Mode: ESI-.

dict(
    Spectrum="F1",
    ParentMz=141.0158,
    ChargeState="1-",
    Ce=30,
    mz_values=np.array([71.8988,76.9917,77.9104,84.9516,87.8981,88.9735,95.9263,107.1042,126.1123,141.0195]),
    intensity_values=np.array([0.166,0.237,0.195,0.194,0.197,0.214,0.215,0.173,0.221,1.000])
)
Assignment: Likely inorganic or metal-containing ion. RT 6.2 min.

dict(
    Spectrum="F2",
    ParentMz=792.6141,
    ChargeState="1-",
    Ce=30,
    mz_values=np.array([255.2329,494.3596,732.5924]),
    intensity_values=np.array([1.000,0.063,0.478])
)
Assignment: A weak lead: PC O-34:0, C42H86NO7P, [M+HCOO]-. RT 6.4 min.
Annotated peaks: 255.2329 C16H31O2-; 732.5924 C41H83NO7P-

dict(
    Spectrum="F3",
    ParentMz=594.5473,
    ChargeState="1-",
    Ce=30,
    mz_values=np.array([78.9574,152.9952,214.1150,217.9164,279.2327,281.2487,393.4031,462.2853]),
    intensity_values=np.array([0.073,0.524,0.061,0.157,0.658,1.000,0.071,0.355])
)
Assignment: A weak lead: Cer 37:1;O3, C37H73NO4, [M-H]-. RT 6.2 min.
Annotated peaks: 279.2327 C18H31O2-; 281.2487 C18H33O2-

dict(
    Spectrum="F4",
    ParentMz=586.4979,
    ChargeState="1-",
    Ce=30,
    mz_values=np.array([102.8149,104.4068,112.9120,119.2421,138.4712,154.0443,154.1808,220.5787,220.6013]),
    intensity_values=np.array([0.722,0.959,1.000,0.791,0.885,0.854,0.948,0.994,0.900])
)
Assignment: The ion is C35H69ClNO3-. Another ion of the same compound would help confirm this. Much of the strong signal is not assigned to this ion. RT 5.8 min.

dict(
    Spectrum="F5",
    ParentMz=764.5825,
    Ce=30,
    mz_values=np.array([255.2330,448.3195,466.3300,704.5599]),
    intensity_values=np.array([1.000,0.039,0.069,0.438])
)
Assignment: C41H83NO9P-; most likely C40H82NO7P as [M+HCOO]-. No structure assigned. Likely class: Glycerophospholipids. RT 5.7 min.
Annotated peaks: 255.2330 C16H31O2-; 466.3300 C23H49NO6P-; 704.5599 C39H79NO7P-

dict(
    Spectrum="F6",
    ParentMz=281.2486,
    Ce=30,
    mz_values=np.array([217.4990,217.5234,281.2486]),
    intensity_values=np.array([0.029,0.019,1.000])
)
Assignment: The ion is C18H33O2-. Possibly formed in the source. RT 6.0 min.

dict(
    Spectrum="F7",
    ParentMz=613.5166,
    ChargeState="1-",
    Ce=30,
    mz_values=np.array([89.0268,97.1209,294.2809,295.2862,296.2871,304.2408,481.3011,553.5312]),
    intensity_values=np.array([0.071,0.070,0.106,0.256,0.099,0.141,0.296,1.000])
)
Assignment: Ranked ion formulas (unconfirmed): C35H69N2O6- (score 0.55, explains 55%). The first would be C33H66N2O4 as [M+CH3COO]-. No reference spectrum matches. RT 5.8 min.

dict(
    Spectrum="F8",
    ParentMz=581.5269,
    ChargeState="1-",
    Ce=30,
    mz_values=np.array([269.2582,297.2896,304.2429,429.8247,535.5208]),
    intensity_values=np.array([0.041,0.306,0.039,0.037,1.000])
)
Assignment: The ion is C35H69N2O4-. This scan alone may not settle the call. RT 5.7 min.
Annotated peaks: 535.5208 C34H67N2O2-

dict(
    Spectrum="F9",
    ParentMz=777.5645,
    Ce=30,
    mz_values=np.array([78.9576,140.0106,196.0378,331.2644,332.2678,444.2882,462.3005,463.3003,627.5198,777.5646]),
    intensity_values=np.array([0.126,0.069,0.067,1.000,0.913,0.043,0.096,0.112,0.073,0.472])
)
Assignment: The ion is C45H79NO7P-. What was isolated is the M+1 isotope of that ion. RT 5.7 min.

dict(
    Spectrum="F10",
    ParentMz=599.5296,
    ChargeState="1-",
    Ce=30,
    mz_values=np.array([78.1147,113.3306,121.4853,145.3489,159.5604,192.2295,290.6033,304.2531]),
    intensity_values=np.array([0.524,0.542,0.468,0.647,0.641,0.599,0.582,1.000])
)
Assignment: The ion is C36H72ClN2O2-. Another ion of the same compound would help confirm this. Much of the strong signal is not assigned to this ion. RT 6.4 min.

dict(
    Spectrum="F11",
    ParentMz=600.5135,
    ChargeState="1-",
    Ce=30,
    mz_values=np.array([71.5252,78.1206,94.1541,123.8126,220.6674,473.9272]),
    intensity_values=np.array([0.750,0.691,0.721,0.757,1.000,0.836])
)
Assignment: The ion is C36H71ClNO3-. Another ion of the same compound would help confirm this. Much of the strong signal is not assigned to this ion. RT 6.1 min.

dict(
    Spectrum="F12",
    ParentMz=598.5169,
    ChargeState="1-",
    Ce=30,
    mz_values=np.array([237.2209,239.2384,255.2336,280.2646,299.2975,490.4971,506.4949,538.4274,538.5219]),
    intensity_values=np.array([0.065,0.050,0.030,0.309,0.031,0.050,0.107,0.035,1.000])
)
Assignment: Ranked ion formulas (unconfirmed): C34H68N3O5- (score 0.19, explains 65%). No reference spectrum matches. RT 5.7 min.

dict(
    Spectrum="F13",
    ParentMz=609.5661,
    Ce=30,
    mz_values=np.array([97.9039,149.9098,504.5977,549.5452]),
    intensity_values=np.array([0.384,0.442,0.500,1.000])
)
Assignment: The ion is C38H74NO4-. What was isolated is the M+1 isotope of that ion. RT 6.2 min.

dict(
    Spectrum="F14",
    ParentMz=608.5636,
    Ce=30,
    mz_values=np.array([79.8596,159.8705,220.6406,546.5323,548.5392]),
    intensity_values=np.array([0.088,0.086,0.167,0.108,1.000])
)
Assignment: Ion formula probably C38H74NO4-. RT 6.2 min.

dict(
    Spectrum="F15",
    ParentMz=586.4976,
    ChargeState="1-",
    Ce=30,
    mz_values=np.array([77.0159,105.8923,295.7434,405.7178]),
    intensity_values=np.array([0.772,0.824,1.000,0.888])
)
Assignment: The ion is C35H69ClNO3-. Another ion of the same compound would help confirm this. Much of the strong signal is not assigned to this ion. RT 5.9 min.

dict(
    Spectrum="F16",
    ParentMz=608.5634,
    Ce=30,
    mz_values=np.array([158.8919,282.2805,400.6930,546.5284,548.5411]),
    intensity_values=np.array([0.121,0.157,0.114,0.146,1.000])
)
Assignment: C38H74NO4-; most likely C36H71NO2 as [M+CH3COO]-. No structure assigned. RT 6.2 min.
Annotated peaks: 282.2805 C18H36NO-; 548.5411 C36H70NO2-
Possible structures for C36H71NO2 [M+CH3COO]- (probability): N-[(Z)-18-hydroxyoctadec-9-enyl]octadecanamide, CCCCCCCCCCCCCCCCCC(=O)NCCCCCCCCC=CCCCCCCCCO 0.13; N-[(E,2S)-1-hydroxyoctadec-4-en-2-yl]octadecanamide, CCCCCCCCCCCCCC=CCC(CO)NC(=O)CCCCCCCCCCCCCCCCC 0.12; other 0.75

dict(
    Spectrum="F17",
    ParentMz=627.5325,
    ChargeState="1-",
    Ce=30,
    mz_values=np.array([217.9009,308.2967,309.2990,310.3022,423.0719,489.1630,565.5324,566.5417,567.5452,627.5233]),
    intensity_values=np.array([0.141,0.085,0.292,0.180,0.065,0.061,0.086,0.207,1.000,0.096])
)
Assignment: Likely inorganic or metal-containing ion. RT 6.2 min.

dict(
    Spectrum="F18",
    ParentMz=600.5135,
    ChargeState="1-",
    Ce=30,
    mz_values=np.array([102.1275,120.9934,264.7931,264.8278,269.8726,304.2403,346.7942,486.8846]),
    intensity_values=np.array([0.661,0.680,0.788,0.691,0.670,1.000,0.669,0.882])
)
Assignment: Likely inorganic or metal-containing ion. RT 6.2 min.

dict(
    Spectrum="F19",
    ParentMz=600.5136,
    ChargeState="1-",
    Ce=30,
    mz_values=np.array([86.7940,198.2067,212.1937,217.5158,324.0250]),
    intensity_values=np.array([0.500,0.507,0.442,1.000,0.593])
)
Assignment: The ion is C36H71ClNO3-. Another ion of the same compound would help confirm this. Much of the strong signal is not assigned to this ion. RT 6.2 min.

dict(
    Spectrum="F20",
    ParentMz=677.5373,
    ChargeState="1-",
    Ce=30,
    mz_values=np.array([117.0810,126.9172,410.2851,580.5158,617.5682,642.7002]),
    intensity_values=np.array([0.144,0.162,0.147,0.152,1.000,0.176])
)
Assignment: Likely inorganic or metal-containing ion. RT 6.3 min.

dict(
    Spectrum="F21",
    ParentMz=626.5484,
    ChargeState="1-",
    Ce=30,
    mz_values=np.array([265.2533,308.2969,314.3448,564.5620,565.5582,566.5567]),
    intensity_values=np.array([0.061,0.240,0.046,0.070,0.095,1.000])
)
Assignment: Likely inorganic or metal-containing ion. RT 6.4 min.

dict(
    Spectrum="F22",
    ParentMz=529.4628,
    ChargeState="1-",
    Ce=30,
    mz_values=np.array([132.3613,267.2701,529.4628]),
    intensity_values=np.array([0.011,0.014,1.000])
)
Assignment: [M-H]- of C35H62O3; a weak lead is Irganox 1076, CCCCCCCCCCCCCCCCCCOC(=O)CCc1cc(C(C)(C)C)c(O)c(C(C)(C)C)c1 or something close to it. Likely class: Fatty Acyls. This scan alone may not settle the call. RT 6.6 min.
Annotated peaks: 267.2701 C18H35O-; 529.4628 C35H61O3- precursor
Possible structures for C35H62O3 [M-H]- (probability): Irganox 1076, CCCCCCCCCCCCCCCCCCOC(=O)CCc1cc(C(C)(C)C)c(O)c(C(C)(C)C)c1 0.27; octadecyl 3-(2,3-ditert-butyl-4-hydroxyphenyl)propanoate, CCCCCCCCCCCCCCCCCCOC(=O)CCc1ccc(O)c(C(C)(C)C)c1C(C)(C)C 0.06; octadecyl 3-(2,6-ditert-butyl-4-hydroxyphenyl)propanoate, CCCCCCCCCCCCCCCCCCOC(=O)CCc1c(C(C)(C)C)cc(O)cc1C(C)(C)C 0.05; CCCCCCCCCCCC(CCCCCC)OC(=O)CCc1cc(C(C)(C)C)c(O)c(C(C)(C)C)c1 0.03; octadecyl 3-(2,5-ditert-butyl-4-hydroxyphenyl)propanoate, CCCCCCCCCCCCCCCCCCOC(=O)CCc1cc(C(C)(C)C)c(O)cc1C(C)(C)C 0.03; other 0.56

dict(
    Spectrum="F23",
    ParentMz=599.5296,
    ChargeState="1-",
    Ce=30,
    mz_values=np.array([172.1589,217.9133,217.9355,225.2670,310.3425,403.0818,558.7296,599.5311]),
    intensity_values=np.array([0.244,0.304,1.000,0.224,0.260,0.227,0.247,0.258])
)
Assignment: The ion is C36H72ClN2O2-. Another ion of the same compound would help confirm this. Much of the strong signal is not assigned to this ion. RT 6.4 min.

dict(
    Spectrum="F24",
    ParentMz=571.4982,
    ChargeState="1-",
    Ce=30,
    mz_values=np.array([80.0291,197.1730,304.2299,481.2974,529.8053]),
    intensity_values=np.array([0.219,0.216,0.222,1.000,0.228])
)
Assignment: Ion formula probably C34H68ClN2O2-. Another ion of the same compound would help confirm this. Much of the strong signal is not assigned to this ion. RT 5.7 min.

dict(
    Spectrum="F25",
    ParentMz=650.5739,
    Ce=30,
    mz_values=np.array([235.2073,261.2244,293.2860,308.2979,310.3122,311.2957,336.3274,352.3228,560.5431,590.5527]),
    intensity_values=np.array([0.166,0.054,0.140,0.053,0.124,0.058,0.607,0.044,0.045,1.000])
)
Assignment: A weak lead: Cer 38:2;O2, C38H73NO3, [M+CH3COO]-. RT 6.3 min.
Annotated peaks: 235.2073 C16H27O-; 310.3122 C20H40NO-; 311.2957 C20H39O2-; 336.3274 C22H42NO-; 352.3228 C22H42NO2-; 590.5527 C38H72NO3-

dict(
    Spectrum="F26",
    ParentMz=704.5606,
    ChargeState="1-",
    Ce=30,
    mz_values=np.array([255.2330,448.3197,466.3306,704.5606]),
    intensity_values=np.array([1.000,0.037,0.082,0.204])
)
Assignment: C39H79NO7P-; most likely C39H80NO7P as [M-H]-. No structure assigned. Likely class: Glycerophospholipids. RT 6.5 min.
Annotated peaks: 255.2330 C16H31O2-; 466.3306 C23H49NO6P-; 704.5606 C39H79NO7P- precursor

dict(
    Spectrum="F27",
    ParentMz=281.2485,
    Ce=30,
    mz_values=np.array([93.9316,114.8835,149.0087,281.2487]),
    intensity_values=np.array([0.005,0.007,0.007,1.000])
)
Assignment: The ion is C18H33O2-. Possibly formed in the source. RT 5.9 min.

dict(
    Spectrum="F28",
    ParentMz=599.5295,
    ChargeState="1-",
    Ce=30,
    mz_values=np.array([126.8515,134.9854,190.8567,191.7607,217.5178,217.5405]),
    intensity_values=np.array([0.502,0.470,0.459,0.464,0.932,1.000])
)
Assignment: The ion is C36H72ClN2O2-. Another ion of the same compound would help confirm this. Much of the strong signal is not assigned to this ion. RT 6.4 min.

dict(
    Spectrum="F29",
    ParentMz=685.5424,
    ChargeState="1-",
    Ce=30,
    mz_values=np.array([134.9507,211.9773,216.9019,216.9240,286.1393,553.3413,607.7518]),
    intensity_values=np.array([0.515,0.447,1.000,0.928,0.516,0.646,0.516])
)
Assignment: Likely inorganic or metal-containing ion. RT 6.6 min.

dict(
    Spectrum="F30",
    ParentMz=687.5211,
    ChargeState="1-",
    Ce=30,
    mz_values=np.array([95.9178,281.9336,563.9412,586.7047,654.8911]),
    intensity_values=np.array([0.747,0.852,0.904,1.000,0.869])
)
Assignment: Likely inorganic or metal-containing ion. RT 6.1 min.

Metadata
Source: Homo sapiens
Mass spectrometer: Thermo Q Exactive HF hybrid Orbitrap
Study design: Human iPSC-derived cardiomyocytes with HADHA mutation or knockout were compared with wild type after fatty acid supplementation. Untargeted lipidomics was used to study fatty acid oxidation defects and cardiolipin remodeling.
Time: 6 days
Mass range: lowmz
Treatment: fatty acid supplementation
Genotype: HADHA knockout
Material: iPSC-derived cardiomyocytes
Method: reversed phase C18, negative mode
Study: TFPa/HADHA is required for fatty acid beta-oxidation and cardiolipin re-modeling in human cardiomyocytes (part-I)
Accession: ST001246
